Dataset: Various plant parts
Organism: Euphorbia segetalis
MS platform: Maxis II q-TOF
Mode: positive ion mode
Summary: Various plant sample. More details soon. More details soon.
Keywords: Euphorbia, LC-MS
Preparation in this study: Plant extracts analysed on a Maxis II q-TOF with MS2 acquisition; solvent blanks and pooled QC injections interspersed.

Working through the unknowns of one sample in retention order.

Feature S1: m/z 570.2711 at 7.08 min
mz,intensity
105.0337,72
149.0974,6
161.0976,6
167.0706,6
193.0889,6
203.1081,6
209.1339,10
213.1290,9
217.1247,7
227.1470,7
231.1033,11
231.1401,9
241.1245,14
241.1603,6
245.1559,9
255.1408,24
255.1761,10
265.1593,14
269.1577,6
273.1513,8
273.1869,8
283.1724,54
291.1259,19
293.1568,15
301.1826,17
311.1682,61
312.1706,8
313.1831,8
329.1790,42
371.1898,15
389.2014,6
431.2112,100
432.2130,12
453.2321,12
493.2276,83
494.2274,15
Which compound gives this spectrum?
Composition C31H40NO9+; not identified further. Likely class: Prenol lipids.
Annotated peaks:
  105.0337 C7H5O+
  167.0706 C9H11O3+
  231.1033 C17H13N+•
  265.1593 C19H21O+
  269.1577 C11H25O7+
  291.1259 C19H17NO2+•
  301.1826 C22H23N+•
  311.1682 C13H27O8+
  329.1790 C13H29O9+
  493.2276 C25H35NO9+•
  494.2274 C29H34O7+•

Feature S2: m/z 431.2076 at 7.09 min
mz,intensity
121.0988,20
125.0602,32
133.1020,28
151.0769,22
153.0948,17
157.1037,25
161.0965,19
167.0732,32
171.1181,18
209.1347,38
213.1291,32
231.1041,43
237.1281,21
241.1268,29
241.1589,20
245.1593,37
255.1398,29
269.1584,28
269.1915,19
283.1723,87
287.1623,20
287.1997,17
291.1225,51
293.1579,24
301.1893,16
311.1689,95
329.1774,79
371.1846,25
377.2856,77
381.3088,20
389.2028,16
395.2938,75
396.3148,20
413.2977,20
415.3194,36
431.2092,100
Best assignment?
Losses from the precursor: C2H4O2 to 371.1846. Small ions: 125.0602 C7H9O2+.

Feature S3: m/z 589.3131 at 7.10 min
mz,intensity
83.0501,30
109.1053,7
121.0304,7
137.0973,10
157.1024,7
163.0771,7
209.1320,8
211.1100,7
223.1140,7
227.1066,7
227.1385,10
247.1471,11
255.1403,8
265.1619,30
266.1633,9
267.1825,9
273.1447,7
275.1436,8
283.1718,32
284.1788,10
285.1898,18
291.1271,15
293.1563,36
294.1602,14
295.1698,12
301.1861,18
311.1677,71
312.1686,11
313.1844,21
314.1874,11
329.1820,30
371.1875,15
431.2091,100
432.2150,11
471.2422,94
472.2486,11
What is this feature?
Tentative composition C31H45N2O9+. This ion alone may not settle the call.

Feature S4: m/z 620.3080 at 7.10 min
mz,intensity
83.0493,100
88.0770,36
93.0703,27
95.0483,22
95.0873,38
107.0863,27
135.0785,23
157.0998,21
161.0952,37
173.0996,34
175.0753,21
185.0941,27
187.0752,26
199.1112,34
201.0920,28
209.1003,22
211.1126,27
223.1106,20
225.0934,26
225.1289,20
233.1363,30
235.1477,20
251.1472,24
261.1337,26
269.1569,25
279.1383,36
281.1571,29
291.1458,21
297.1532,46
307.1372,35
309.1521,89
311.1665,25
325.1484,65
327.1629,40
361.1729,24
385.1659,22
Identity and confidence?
Tentative composition C32H46NO11+.
Annotated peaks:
  83.0493 C5H7O+
  93.0703 C7H9+
  95.0483 C6H7O+
  157.0998 C12H13+
  161.0952 C11H13O+
  175.0753 C11H11O2+
  187.0752 C12H11O2+
  199.1112 C14H15O+
  223.1106 C16H15O+
  235.1477 C18H19+
  251.1472 C11H23O6+
  261.1337 C12H21O6+
  279.1383 C19H19O2+
  291.1458 C16H21NO4+•
  297.1532 C12H25O8+
  307.1372 C13H23O8+
  309.1521 C13H25O8+
  311.1665 C23H21N+•
  325.1484 C13H25O9+
  327.1629 C13H27O9+
  361.1729 C16H27NO8+•

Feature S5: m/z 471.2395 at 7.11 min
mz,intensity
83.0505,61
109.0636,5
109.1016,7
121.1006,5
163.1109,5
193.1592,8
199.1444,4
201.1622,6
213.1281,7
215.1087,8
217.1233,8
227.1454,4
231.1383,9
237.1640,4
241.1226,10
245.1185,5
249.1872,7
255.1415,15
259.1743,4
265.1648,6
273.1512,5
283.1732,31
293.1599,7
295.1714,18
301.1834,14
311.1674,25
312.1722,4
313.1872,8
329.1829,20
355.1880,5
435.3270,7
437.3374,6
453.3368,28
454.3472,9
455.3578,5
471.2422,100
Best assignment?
Small ions: 109.1016 C8H13+.

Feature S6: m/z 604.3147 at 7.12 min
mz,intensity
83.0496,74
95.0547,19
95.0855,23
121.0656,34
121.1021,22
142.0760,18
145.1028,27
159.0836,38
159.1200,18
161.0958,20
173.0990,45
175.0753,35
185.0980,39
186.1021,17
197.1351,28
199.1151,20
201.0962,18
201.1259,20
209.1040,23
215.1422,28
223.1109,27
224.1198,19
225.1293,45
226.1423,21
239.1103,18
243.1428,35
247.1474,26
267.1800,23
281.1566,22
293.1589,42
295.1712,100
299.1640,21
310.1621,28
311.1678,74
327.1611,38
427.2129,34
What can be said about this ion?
Small ions: 95.0855 C7H11+, 83.0496 C5H7O+.

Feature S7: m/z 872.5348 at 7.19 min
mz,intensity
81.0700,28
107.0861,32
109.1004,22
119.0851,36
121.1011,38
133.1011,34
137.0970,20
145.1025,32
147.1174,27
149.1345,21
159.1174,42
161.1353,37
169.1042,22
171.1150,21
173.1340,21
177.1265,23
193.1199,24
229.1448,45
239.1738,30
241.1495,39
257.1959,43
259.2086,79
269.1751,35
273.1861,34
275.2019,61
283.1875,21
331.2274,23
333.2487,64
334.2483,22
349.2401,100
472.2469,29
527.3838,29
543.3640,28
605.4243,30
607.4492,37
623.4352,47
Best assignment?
Tentative composition C45H78NO15+. A better scan would help confirm this.
Annotated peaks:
  81.0700 C6H9+
  107.0861 C8H11+
  109.1004 C8H13+
  119.0851 C9H11+
  147.1174 C11H15+
  159.1174 C12H15+
  177.1265 C12H17O+
  229.1448 C15H19NO+•
  269.1751 C15H25O4+
  331.2274 C21H31O3+
  334.2483 C21H34O3+•
  349.2401 C24H31NO+•
  472.2469 C30H34NO4+
  605.4243 C32H61O10+
  623.4352 C32H63O11+

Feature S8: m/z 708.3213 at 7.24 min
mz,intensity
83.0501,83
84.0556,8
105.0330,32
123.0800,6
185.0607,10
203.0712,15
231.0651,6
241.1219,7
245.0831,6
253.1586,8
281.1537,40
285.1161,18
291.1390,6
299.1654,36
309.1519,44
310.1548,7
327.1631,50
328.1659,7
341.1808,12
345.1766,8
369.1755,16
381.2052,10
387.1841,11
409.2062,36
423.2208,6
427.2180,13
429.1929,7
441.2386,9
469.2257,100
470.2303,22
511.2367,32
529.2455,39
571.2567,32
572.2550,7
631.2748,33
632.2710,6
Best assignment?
Small ions: 123.0800 C8H11O+.

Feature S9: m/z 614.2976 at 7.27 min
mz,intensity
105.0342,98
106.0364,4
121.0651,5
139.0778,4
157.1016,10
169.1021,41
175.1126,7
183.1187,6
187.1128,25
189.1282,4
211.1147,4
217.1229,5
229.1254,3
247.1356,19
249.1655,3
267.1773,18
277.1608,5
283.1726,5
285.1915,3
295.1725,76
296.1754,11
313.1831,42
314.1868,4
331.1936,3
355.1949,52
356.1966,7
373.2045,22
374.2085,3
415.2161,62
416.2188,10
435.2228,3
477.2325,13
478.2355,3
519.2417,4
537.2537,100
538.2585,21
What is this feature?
Composition C33H44NO10+; not identified further. A better scan would help confirm this.
Annotated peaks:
  105.0342 C7H5O+
  121.0651 C8H9O+
  157.1016 C12H13+
  247.1356 C18H17N+•
  313.1831 C23H23N+•
  355.1949 C15H31O9+
  373.2045 C15H33O10+
  477.2325 C25H35NO8+•
  537.2537 C27H39NO10+•

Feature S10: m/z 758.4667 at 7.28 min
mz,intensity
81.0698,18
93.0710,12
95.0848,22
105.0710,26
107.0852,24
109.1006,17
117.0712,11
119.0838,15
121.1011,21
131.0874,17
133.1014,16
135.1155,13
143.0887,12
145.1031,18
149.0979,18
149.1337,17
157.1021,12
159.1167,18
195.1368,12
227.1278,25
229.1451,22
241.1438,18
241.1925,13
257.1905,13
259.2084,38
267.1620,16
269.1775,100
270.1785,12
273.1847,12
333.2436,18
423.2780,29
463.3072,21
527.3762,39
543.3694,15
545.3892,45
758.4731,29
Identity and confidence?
Tentative composition C39H68NO13+. A better scan would help confirm this.
Annotated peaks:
  81.0698 C6H9+
  95.0848 C7H11+
  107.0852 C8H11+
  109.1006 C8H13+
  159.1167 C12H15+
  195.1368 C12H19O2+
  227.1278 C12H19O4+
  229.1451 C15H19NO+•
  241.1438 C13H21O4+
  257.1905 C18H25O+
  267.1620 C18H21NO+•
  269.1775 C18H23NO+•
  273.1847 C18H25O2+
  333.2436 C24H31N+•
  527.3762 C26H55O10+
  758.4731 C39H68NO13+ (precursor)

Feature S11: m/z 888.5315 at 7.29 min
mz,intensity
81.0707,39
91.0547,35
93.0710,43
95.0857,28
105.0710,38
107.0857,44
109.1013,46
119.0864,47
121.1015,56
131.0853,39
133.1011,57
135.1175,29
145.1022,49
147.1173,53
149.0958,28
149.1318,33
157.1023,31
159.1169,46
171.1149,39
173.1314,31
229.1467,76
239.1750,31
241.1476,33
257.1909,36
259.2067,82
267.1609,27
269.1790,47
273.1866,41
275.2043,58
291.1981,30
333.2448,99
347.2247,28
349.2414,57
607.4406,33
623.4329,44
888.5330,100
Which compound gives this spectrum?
Small ions: 173.1314 C13H17+, 159.1169 C12H15+, 149.1318 C11H17+, 149.0958 C10H13O+, 131.0853 C10H11+, 109.1013 C8H13+, 107.0857 C8H11+, 95.0857 C7H11+, 91.0547 C7H7+. Possible markers: 91.0547 (benzyl or tropylium).

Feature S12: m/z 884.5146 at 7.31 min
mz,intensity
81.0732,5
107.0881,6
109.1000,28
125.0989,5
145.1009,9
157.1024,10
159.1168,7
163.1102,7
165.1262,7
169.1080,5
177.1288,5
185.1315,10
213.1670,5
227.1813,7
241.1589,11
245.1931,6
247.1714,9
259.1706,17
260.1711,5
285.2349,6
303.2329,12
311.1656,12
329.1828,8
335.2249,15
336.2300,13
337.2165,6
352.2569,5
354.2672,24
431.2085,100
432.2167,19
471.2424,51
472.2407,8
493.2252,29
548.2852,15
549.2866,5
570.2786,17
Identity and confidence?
Small ions: 159.1168 C12H15+, 145.1009 C11H13+.

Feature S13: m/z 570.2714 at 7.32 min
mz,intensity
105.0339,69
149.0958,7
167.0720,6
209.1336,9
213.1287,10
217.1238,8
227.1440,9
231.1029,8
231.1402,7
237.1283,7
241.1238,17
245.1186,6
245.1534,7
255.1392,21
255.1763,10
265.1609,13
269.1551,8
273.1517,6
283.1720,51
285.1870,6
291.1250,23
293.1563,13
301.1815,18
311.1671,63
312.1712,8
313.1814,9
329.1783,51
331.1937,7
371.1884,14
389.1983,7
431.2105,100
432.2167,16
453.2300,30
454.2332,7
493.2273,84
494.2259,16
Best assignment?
Composition C31H40NO9+; not identified further.
Annotated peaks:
  105.0339 C7H5O+
  149.0958 C10H13O+
  245.1534 C16H21O2+
  291.1250 C19H17NO2+•
  301.1815 C22H23N+•
  311.1671 C23H21N+•
  329.1783 C13H29O9+
  371.1884 C25H25NO2+•
  453.2300 C30H31NO3+•
  493.2273 C25H35NO9+•

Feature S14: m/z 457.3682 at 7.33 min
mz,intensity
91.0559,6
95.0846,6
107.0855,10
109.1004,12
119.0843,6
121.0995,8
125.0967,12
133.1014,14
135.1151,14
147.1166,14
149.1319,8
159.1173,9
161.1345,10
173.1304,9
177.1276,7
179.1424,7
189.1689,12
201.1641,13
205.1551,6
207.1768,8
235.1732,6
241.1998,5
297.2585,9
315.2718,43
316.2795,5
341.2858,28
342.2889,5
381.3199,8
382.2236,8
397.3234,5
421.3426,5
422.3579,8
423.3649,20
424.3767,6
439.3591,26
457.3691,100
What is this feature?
Composition C30H49O3+; not identified further.

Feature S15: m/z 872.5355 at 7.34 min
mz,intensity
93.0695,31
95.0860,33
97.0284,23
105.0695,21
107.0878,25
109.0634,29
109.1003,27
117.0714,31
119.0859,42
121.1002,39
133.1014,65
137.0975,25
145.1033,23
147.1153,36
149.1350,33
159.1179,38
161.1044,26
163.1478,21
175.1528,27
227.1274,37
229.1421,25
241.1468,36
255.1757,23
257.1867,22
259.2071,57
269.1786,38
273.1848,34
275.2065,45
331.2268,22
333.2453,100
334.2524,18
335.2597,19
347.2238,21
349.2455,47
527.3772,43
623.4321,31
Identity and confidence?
Tentative composition C45H78NO15+. A better scan would help confirm this.
Annotated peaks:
  93.0695 C7H9+
  95.0860 C7H11+
  97.0284 C5H5O2+
  105.0695 C8H9+
  109.1003 C8H13+
  119.0859 C9H11+
  163.1478 C12H19+
  227.1274 C12H19O4+
  229.1421 C12H21O4+
  273.1848 C18H25O2+
  331.2268 C21H31O3+
  333.2453 C24H31N+•
  334.2524 C24H32N+
  335.2597 C24H33N+•
  347.2238 C24H29NO+•
  527.3772 C26H55O10+
  623.4321 C32H63O11+

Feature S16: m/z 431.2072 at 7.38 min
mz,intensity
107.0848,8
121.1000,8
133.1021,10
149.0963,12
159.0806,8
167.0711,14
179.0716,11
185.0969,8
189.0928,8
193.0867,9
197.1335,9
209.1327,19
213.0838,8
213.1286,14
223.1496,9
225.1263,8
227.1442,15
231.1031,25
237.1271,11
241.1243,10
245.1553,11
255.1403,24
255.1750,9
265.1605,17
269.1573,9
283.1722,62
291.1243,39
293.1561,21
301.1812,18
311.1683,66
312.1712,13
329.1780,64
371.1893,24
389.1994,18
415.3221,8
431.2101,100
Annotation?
Losses from the precursor: C6H8O6 to 255.1750. Small ions: 149.0963 C10H13O+, 107.0848 C8H11+.
